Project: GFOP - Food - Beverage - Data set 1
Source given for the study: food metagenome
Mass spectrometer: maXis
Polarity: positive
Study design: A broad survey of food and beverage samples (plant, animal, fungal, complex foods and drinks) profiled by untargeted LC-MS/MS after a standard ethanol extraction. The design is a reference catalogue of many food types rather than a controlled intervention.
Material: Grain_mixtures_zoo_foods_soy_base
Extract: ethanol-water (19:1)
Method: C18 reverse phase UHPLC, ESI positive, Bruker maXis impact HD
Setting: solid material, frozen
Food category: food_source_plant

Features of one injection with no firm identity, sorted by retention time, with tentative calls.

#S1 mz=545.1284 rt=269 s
271.060:100% C15H11O5+
272.061:19%
543.317:5%
Interpretation: Ion formula probably C26H25O13+.

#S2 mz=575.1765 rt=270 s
255.064:100% C15H11O4+
256.069:15%
271.061:11% C15H11O5+
360.167:5%
363.038:5%
439.094:7%
Interpretation: Ion formula probably C28H31O13+.

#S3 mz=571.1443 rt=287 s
121.028:6% C7H5O2+
139.039:13% C7H7O3+
271.060:100% C15H11O5+
272.063:20%
Interpretation: Ion formula probably C28H27O13+.

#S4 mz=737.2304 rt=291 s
147.044:4% C9H7O2+
175.038:14% C10H7O3+
207.065:100% C11H11O4+
208.068:12%
351.110:13% C10H23O13+
369.116:5% C17H21O9+
Interpretation: C34H41O18+; most likely C34H42O19 as [M+H-H2O]+. No structure assigned.
Ranked candidates for C34H42O19 [M+H-H2O]+: 1,2-Disinapoylgentiobiose, COc1cc(C=CC(=O)OC2OC(COC3OC(CO)C(O)C(O)C3O)C(O)C(O)C2OC(=O)C=Cc2cc(OC)c(O)c(OC)c2)cc(OC)c1O: 0.06; 3',6-Disinapoylsucrose, COc1cc(C=CC(=O)OCC2OC(OC3(CO)OC(CO)C(O)C3OC(=O)C=Cc3cc(OC)c(O)c(OC)c3)C(O)C(O)C2O)cc(OC)c1O: 0.06; COc1cc(C=CC(=O)OCC2OC(CO)(OC3OC(CO)C(O)C(OC(=O)C=Cc4cc(OC)c(O)c(OC)c4)C3O)C(O)C2O)cc(OC)c1O: 0.03; not listed: 0.85

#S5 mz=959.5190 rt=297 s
129.053:12% C6H9O3+
141.018:21% C6H5O4+
147.064:13% C6H11O4+
159.027:11% C6H7O5+
203.179:10% C15H23+
205.156:11%
207.173:17% C14H23O+
233.191:15% C16H25O+
381.317:10%
409.345:11% C29H45O+
421.347:58% C30H45O+
422.350:21%
439.357:100% C30H47O2+
440.361:34%
457.368:66% C30H49O3+
458.371:21%
597.377:9% C36H53O7+
615.388:14% C36H55O8+
Interpretation: [M+H]+ of C48H78O19; a weak lead is CC1OC(OC2C(OC3C(OC4CCC5(C)C(CCC6(C)C5CC=C5C7CC(C)(CO)CC(O)C7(C)CCC56C)C4(C)CO)OC(C(=O)O)C(O)C3O)OC(CO)C(O)C2O)C(O)C(O)C1O or something close to it.
Ranked candidates for C48H78O19 [M+H]+: CC1OC(OC2C(OC3C(OC4CCC5(C)C(CCC6(C)C5CC=C5C7CC(C)(CO)CC(O)C7(C)CCC56C)C4(C)CO)OC(C(=O)O)C(O)C3O)OC(CO)C(O)C2O)C(O)C(O)C1O: 0.26; soyasaponin A3, CC1OC(OC2C(OC3C(OC4CCC5(C)C(CCC6(C)C5CC=C5C7CC(C)(C)C(O)C(O)C7(C)CCC56C)C4(C)CO)OC(C(=O)O)C(O)C3O)OC(CO)C(O)C2O)C(O)C(O)C1O: 0.11; CC1OC(OC2C(OC3C(OC4CCC5(C)C(CCC6(C)C5CC=C5C7CC(C)(CO)C(C)C(O)C7(C)CCC56C)C4CO)OC(C(=O)O)C(O)C3O)OC(CO)C(O)C2O)C(O)C(O)C1O: 0.05; not listed: 0.58

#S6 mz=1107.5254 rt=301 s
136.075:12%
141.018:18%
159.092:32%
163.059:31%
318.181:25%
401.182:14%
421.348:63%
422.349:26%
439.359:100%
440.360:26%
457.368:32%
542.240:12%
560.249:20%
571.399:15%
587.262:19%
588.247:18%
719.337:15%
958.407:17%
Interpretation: Ion formula probably C50H84NaO25+. A better scan would help confirm this.

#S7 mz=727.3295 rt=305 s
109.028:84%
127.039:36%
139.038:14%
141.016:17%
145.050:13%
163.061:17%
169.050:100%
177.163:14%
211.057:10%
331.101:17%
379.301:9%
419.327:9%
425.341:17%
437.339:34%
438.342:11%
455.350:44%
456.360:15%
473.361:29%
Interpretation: Small ions: 127.039 C6H7O3+.

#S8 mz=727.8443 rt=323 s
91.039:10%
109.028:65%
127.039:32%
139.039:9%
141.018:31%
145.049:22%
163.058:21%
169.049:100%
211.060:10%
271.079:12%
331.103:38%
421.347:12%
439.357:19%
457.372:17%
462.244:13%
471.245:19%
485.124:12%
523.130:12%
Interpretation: Small ions: 91.039 C3H7O3+.

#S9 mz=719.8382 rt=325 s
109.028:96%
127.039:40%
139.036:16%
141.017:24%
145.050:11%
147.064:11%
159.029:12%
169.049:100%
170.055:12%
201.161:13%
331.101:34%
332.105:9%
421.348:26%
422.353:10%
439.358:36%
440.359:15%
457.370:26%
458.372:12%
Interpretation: Small ions: 127.039 C6H7O3+.

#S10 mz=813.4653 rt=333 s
141.017:49% C6H5O4+
145.047:9%
149.131:13% C11H17+
159.028:14% C6H7O5+
163.060:32% C6H11O5+
169.048:12% C8H9O4+
189.164:13% C14H21+
203.179:17% C15H23+
207.176:9%
219.173:11% C15H23O+
263.201:14% C17H27O2+
381.314:9% C27H41O+
421.346:51% C30H45O+
422.349:14%
439.357:82% C30H47O2+
440.361:28%
457.368:100% C30H49O3+
458.370:30%
Interpretation: [M+H]+ of C42H68O15; a weak lead is Kudzusaponin SA1, CC1(C)CC2C3=CCC4C5(C)CCC(OC6OC(C(=O)O)C(O)C(O)C6OC6OC(CO)C(O)C(O)C6O)C(C)(CO)C5CCC4(C)C3(C)CCC2(C)C(O)C1O or something close to it.
Ranked candidates for C42H68O15 [M+H]+: Kudzusaponin SA1, CC1(C)CC2C3=CCC4C5(C)CCC(OC6OC(C(=O)O)C(O)C(O)C6OC6OC(CO)C(O)C(O)C6O)C(C)(CO)C5CCC4(C)C3(C)CCC2(C)C(O)C1O: 0.35; CC1(CO)CCC2(CO)C(O)CC3(C)C(=CCC4C5(C)CCC(OC6OC(C(=O)O)C(O)C(OC7OC(CO)C(O)C(O)C7O)C6O)C(C)(C)C5CCC43C)C2C1: 0.04; CC1(CO)CC(O)C2(C)CCC3(C)C(=CCC4C5(C)CCC(OC6OC(C(=O)O)C(O)C(O)C6OC6OC(CO)C(O)C(O)C6O)C(C)(CO)C5CCC43C)C2C1: 0.04; not listed: 0.57

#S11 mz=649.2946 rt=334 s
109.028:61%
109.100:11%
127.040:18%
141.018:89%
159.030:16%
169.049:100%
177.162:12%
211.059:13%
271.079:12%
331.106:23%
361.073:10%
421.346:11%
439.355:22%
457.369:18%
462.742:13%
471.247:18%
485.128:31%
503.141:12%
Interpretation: Small ions: 127.040 C6H7O3+.

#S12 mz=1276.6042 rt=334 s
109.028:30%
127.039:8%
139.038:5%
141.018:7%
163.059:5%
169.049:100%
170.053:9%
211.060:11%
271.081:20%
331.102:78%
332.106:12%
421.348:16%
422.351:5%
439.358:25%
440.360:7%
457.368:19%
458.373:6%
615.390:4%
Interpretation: Likely Soyasaponin Af, CC(=O)OCC1OC(OC2C(O)COC(OC3C(O)C(C)(C)CC4C5=CCC6C7(C)CCC(OC8OC(C(=O)O)C(O)C(O)C8OC8OC(CO)C(O)C(O)C8O)C(C)(CO)C7CCC6(C)C5(C)CCC43C)C2O)C(OC(C)=O)C(OC(C)=O)C1OC(C)=O or a close isomer (C61H94O28, [M+H]+). Class: Organooxygen compounds. The selected precursor is its M+1 isotope peak.

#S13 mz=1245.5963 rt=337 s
109.028:28% C6H5O2+
127.039:7% C6H7O3+
139.038:5% C7H7O3+
141.018:5% C6H5O4+
169.049:100% C8H9O4+
170.052:7%
211.059:9% C10H11O5+
271.080:14% C12H15O7+
331.102:64% C14H19O9+
332.106:10%
421.347:15% C30H45O+
439.356:23% C30H47O2+
440.363:7%
457.367:19% C30H49O3+
458.370:6%
Interpretation: [M+H]+ of C60H92O27; a weak lead is Soyasaponin Ah, CC(=O)OCC1OC(OC2C(O)COC(OC3C(O)C(C)(C)CC4C5=CCC6C7(C)CCC(OC8OC(C(=O)O)C(O)C(O)C8OC8OCC(O)C(O)C8O)C(C)(CO)C7CCC6(C)C5(C)CCC43C)C2O)C(OC(C)=O)C(OC(C)=O)C1OC(C)=O or something close to it.
Ranked candidates for C60H92O27 [M+H]+: Soyasaponin Ah, CC(=O)OCC1OC(OC2C(O)COC(OC3C(O)C(C)(C)CC4C5=CCC6C7(C)CCC(OC8OC(C(=O)O)C(O)C(O)C8OC8OCC(O)C(O)C8O)C(C)(CO)C7CCC6(C)C5(C)CCC43C)C2O)C(OC(C)=O)C(OC(C)=O)C1OC(C)=O: 0.69; not listed: 0.31

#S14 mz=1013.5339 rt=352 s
129.053:9% C6H9O3+
141.017:15% C6H5O4+
147.066:13% C6H11O4+
203.182:12%
205.157:7% C14H21O+
217.191:11%
365.321:8% C27H41+
405.348:11%
423.362:100% C30H47O+
424.363:27%
481.367:16% C32H49O3+
493.369:21%
494.370:9%
511.376:24% C33H51O4+
599.397:8%
957.483:9%
1010.417:8%
1011.409:9%
Interpretation: C51H81O20+; most likely C51H80O20 as [M+H]+. No structure assigned.
Ranked candidates for C51H80O20 [M+H]+: CC1OC(OC2C(OC3C(OC4CCC5(C)C(CCC6(C)C5CC=C5C7CC(C)(C)CC(OC=CC(=O)O)C7(C)CCC56C)C4(C)CO)OC(C(=O)O)C(O)C3O)OC(CO)C(O)C2O)C(O)C(O)C1O: 0.45; not listed: 0.55

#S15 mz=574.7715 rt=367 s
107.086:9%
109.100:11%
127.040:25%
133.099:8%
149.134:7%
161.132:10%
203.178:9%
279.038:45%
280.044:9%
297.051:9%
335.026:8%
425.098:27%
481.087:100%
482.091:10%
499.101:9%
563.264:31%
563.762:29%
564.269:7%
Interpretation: Small ions: 161.132 C12H17+, 107.086 C8H11+.
